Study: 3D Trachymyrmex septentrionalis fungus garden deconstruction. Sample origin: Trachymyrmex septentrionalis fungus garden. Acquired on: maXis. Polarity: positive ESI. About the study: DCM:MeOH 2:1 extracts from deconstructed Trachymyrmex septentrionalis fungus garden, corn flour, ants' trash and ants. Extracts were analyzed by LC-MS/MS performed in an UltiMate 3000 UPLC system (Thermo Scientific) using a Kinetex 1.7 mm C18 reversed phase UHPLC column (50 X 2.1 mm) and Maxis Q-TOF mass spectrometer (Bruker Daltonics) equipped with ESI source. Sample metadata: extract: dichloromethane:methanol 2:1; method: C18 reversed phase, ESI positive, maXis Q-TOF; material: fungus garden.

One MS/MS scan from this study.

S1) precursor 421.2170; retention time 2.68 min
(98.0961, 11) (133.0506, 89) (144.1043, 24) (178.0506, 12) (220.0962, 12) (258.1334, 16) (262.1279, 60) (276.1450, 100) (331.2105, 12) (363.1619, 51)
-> By mass alone: 98.0961 C6H12N+. No confident formula. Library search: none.
